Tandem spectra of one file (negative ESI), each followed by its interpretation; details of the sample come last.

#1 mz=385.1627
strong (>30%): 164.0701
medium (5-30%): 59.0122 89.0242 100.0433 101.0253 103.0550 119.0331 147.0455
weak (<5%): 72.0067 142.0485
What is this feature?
Best ion formula, uncertain: C17H25N2O8-. Estimated probability 0.59. Retention time: 266 s.
Peaks:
89.0242 = C3H5O3-
101.0253 = C4H5O3-
103.0550 = C8H7-
147.0455 = C9H7O2-

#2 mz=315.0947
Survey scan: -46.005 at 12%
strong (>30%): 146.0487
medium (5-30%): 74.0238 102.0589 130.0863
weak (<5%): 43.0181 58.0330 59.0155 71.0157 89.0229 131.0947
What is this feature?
Composition C10H19O11-; not identified further. Another ion of the same compound would help confirm this. Much of the strong signal is not assigned to this ion. Retention time: 266 s.

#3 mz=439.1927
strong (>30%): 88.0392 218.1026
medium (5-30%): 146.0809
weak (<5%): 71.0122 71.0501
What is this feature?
Fragments with one fitting formula: 146.0809 C6H12NO3-, 88.0392 C3H6NO2-. Candidate ion formulas, none certain: C17H31N2O11-, score 0.50. Retention time: 266 s.

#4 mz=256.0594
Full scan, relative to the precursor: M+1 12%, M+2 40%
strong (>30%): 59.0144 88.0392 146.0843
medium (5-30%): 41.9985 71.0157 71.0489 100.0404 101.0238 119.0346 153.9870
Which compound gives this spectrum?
[M+Cl]- of C8H15NO6; a weak lead is N-acetylglucosamine, CC(=O)NC1C(O)OC(CO)C(O)C1O or something close to it. Likely class: Organooxygen compounds. Estimated probability 0.56. Retention time: 267 s.
Peaks:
41.9985 = CNO-
59.0144 = C2H3O2- loss of C6H12ClNO4
71.0489 = C4H7O- loss of C4H8ClNO5
88.0392 = C3H6NO2- loss of C5H9ClO4
100.0404 = C4H6NO2- loss of C4H9ClO4
101.0238 = C4H5O3- loss of C4H10ClNO3
119.0346 = C4H7O4- loss of C4H8ClNO2
Ranked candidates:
N-acetylglucosamine, CC(=O)NC1C(O)OC(CO)C(O)C1O as [M+Cl]-: 0.36
N-Acetyl-D-Mannosamine, CC(=O)NC(C=O)C(O)C(O)C(O)CO as [M+Cl]-: 0.08
N-(2-chloroethyl)-2,3,4,5,6-pentahydroxyhexanamide, O=C(NCCCl)C(O)C(O)C(O)C(O)CO as [M-H]-: 0.08
CC(=O)NC1C(O)OC(C(O)CO)C1O as [M+Cl]- (in silico): 0.03
something else: 0.45

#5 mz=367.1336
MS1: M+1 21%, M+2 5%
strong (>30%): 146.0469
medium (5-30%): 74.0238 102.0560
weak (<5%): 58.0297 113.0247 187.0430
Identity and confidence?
Fragments with one fitting formula: 102.0560 C4H8NO2-, 74.0238 C2H4NO2-. Candidate ion formulas, none certain: C17H23N2O5S-, score 0.47. Retention time: 267 s.

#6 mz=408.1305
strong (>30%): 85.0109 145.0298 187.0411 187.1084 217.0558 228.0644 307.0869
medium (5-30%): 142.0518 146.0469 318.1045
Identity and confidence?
No confident match or formula. Retention time: 267 s.

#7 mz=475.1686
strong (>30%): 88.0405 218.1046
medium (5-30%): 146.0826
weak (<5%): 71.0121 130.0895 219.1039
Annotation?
Fragments with one fitting formula: 146.0826 C6H12NO3-, 88.0405 C3H6NO2-. Retention time: 267 s.

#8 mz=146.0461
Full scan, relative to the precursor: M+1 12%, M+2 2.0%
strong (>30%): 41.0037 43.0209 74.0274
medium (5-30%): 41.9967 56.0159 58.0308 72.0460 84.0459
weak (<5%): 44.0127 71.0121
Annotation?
Composition C5H8NO4-; not identified further. Possibly formed in the source. Much of the strong signal is not assigned to this ion. Retention time: 267 s.

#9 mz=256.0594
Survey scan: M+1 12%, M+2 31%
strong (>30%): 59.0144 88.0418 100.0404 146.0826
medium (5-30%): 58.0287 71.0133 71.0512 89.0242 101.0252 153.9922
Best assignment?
Composition C8H15ClNO6-; not identified further. Likely class: Organooxygen compounds. Estimated probability 1.00. Retention time: 267 s.
Peaks:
58.0287 = C2H4NO- loss of C6H11ClO5
59.0144 = C2H3O2- loss of C6H12ClNO4
71.0133 = C3H3O2- loss of C5H12ClNO4
71.0512 = C4H7O- loss of C4H8ClNO5
89.0242 = C3H5O3- loss of C5H10ClNO3
100.0404 = C4H6NO2- loss of C4H9ClO4
101.0252 = C4H5O3- loss of C4H10ClNO3
146.0826 = C6H12NO3- loss of C2H3ClO3
153.9922 = C3H5ClNO4- loss of C5H10O2

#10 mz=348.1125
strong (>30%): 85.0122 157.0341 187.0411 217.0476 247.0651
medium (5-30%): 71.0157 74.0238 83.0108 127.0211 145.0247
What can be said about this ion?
Fragments with one fitting formula: 74.0238 C2H4NO2-. Retention time: 267 s.

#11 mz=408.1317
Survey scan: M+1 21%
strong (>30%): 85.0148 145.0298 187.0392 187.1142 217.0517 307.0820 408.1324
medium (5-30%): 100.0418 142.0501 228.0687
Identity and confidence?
Precursor loses C6H12O6 to 228.0687. Retention time: 268 s.

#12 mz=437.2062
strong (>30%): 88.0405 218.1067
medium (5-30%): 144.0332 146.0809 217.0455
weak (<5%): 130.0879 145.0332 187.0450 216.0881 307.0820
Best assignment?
Fragments with one fitting formula: 146.0809 C6H12NO3-, 88.0405 C3H6NO2-. Retention time: 268 s.

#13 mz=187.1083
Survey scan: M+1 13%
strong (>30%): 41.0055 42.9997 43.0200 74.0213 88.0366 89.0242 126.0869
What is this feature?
Composition C8H15N2O3-; not identified further. A better scan would help confirm this. Much of the strong signal is not assigned to this ion. Retention time: 268 s.

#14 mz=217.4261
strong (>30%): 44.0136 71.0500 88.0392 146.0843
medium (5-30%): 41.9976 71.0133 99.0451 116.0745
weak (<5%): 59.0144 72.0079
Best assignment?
Unassigned. The spectrum may be mixed. Retention time: 268 s.

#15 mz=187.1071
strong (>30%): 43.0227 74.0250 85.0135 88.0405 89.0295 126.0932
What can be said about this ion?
Composition C8H15N2O3-; not identified further. A better scan would help confirm this. Much of the strong signal is not assigned to this ion. Retention time: 269 s.

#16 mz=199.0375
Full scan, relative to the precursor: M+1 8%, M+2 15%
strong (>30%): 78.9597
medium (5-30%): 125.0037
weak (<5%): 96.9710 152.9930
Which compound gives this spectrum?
Composition C5H12O6P-; not identified further. A better scan would help confirm this. Estimated probability 0.97. Retention time: 269 s.
Peaks:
78.9597 = O3P- loss of C5H12O3

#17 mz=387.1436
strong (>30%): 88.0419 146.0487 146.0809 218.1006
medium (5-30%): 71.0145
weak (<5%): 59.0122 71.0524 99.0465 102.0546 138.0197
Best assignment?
Fragments with one fitting formula: 146.0809 C6H12NO3-, 71.0145 C3H3O2-. Retention time: 269 s.

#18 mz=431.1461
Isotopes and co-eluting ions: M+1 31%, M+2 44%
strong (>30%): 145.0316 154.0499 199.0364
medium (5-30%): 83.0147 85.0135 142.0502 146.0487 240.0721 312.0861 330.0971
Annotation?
Fragments with one fitting formula: 83.0147 C4H3O2-. Retention time: 270 s.

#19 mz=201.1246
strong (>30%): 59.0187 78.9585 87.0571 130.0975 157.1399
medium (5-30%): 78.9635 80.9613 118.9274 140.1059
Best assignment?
Best ion formula, uncertain: C9H17N2O3-. Much of the strong signal is not assigned to this ion. Retention time: 270 s.

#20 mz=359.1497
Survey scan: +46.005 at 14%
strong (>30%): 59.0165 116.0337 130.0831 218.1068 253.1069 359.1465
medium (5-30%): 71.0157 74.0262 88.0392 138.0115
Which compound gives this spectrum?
Best ion formula, uncertain: C20H23O6-. Much of the strong signal is not assigned to this ion. Retention time: 271 s.

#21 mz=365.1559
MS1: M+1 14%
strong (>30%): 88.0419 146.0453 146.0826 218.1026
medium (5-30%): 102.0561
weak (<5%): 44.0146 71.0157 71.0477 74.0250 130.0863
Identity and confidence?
Fragments with one fitting formula: 146.0826 C6H12NO3-, 102.0561 C4H8NO2-. Retention time: 271 s.

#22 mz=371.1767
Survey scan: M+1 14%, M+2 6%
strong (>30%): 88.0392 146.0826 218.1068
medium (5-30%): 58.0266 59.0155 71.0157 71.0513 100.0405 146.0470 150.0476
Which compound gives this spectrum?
Fragments with one fitting formula: 146.0826 C6H12NO3-, 100.0405 C4H6NO2-, 88.0392 C3H6NO2-, 71.0513 C4H7O-. Retention time: 271 s.

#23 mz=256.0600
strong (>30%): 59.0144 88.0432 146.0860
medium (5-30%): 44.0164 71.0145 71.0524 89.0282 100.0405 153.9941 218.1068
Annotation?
Best ion formula, uncertain: C8H15ClNO6-. A better scan would help confirm this. Much of the strong signal is not assigned to this ion. Retention time: 271 s.

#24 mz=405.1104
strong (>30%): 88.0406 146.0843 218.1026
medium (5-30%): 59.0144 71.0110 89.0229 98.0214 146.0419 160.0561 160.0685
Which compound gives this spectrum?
Fragments with one fitting formula: 89.0229 C3H5O3-, 88.0406 C3H6NO2-, 59.0144 C2H3O2-. Retention time: 271 s.

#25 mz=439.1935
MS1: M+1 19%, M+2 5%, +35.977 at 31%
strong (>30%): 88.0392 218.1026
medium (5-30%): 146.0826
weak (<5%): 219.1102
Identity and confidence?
Fragments with one fitting formula: 146.0826 C6H12NO3-, 88.0392 C3H6NO2-. Candidate ion formulas, none certain: C17H31N2O11-, score 0.45. Retention time: 271 s.

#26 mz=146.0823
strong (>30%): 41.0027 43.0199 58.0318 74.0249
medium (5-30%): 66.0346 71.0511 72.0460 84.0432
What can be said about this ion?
Best ion formula, uncertain: C6H12NO3-. Estimated probability 0.65. The spectrum may be mixed. Retention time: 272 s.
Peaks:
41.0027 = C2HO- loss of C4H11NO2
43.0199 = C2H3O- loss of C4H9NO2
66.0346 = C4H4N- loss of C2H8O3
71.0511 = C4H7O- loss of C2H5NO2
72.0460 = C3H6NO- loss of C3H6O2
74.0249 = C2H4NO2- loss of C4H8O

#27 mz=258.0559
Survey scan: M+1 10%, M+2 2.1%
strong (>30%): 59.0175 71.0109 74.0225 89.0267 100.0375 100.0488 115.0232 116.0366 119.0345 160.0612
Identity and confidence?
Best ion formula, uncertain: C8H15ClNO6-. What was isolated is the M+2 isotope of that ion. Retention time: 272 s.

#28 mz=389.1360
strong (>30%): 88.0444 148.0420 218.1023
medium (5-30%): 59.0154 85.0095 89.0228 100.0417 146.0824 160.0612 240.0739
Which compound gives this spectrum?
Fragments with one fitting formula: 146.0824 C6H12NO3-, 100.0417 C4H6NO2-. Retention time: 272 s.

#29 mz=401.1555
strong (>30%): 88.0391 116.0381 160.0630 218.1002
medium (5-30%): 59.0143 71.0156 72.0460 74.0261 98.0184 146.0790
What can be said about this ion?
Fragments with one fitting formula: 88.0391 C3H6NO2-, 74.0261 C2H4NO2-, 72.0460 C3H6NO-, 59.0143 C2H3O2-. Retention time: 272 s.

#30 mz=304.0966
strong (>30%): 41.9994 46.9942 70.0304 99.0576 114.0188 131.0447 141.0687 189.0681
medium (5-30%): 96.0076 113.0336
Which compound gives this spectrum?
Composition C11H18N3O5S-; not identified further. Likely class: Carboxylic acids and derivatives. A better scan would help confirm this. Estimated probability 0.98. Retention time: 273 s.
Peaks:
41.9994 = CNO-
70.0304 = C3H4NO-
96.0076 = C4H2NO2-
99.0576 = C4H7N2O-
114.0188 = C4H4NO3- loss of C7H14N2O2S
131.0447 = C4H7N2O3- loss of C7H11NO2S
189.0681 = C10H9N2O2- loss of CH9NO3S

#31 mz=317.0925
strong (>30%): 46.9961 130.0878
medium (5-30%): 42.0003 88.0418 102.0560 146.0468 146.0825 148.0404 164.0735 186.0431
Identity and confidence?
Fragments with one fitting formula: 146.0825 C6H12NO3-, 102.0560 C4H8NO2-, 88.0418 C3H6NO2-. Candidate ion formulas, none certain: C11H17N4O5S-, score 0.10. Retention time: 273 s.

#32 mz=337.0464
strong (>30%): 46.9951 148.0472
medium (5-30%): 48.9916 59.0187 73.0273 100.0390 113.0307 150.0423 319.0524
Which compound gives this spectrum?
Best ion formula, uncertain: C10H14N2O9P-. A better scan would help confirm this. Retention time: 273 s.

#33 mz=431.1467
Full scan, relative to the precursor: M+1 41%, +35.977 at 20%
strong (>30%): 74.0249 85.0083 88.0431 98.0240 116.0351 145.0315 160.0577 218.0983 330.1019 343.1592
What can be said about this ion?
Fragments with one fitting formula: 116.0351 C4H6NO3-, 74.0249 C2H4NO2-. Retention time: 273 s.

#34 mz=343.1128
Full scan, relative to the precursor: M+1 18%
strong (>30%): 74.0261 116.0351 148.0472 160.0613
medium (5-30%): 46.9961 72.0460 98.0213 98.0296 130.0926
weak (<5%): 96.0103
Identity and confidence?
Fragments with one fitting formula: 116.0351 C4H6NO3-, 74.0261 C2H4NO2-, 72.0460 C3H6NO-. Retention time: 274 s.

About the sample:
Organism or sample type: Homo sapiens
Acquired on: ABI Sciex 6600 TripleTOF
Genotype: wild type
Material: Cultured cells
Strain: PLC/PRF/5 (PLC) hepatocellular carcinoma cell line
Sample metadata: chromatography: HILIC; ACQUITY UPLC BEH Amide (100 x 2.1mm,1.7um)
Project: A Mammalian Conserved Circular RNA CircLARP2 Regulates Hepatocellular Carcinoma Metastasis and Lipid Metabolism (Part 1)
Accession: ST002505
